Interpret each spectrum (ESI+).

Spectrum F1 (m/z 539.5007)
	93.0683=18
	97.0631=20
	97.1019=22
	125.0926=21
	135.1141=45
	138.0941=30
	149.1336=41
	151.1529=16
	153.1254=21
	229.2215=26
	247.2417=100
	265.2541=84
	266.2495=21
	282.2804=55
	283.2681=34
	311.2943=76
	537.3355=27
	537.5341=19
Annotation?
Tentative composition C34H67O4+. A better scan would help confirm this. Some main peaks are unassigned, so the spectrum may be mixed. Retention time: 8.4 min.

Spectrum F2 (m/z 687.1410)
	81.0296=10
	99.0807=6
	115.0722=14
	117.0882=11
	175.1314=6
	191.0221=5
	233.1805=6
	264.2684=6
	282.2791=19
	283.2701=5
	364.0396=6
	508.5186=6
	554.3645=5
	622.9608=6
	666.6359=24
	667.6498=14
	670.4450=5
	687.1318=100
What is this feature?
Fragments with one fitting formula: 99.0807 C6H11O+. No formula scored well. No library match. Retention time: 8.7 min.

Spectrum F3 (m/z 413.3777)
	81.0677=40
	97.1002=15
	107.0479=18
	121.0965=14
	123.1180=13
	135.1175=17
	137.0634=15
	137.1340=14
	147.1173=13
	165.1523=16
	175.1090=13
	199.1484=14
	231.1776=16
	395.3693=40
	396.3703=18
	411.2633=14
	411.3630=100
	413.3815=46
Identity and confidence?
Tentative composition C29H49O+. Retention time: 8.9 min.

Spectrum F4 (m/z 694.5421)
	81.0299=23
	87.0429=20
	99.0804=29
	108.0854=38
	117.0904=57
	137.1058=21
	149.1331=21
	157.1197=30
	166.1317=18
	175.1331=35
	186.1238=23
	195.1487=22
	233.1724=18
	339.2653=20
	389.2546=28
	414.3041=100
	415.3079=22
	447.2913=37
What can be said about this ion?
Tentative composition C44H72NO5+. A better scan would help confirm this. Retention time: 9.0 min.

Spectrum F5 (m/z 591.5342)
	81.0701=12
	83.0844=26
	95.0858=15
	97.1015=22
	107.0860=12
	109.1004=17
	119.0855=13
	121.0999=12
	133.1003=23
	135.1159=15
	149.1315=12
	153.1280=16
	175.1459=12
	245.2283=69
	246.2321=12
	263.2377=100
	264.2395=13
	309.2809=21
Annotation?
Tentative composition C38H71O4+. A better scan would help confirm this. Retention time: 9.8 min.

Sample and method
Source: Homo sapiens
Instrument: maXis
Study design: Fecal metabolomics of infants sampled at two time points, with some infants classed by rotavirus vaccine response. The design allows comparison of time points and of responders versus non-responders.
Extract: ethanol extraction
Material: stool
Recent antibiotic use: <1 month
Dataset: CMI - UVA Fecal Metabolomics 10.11.2018
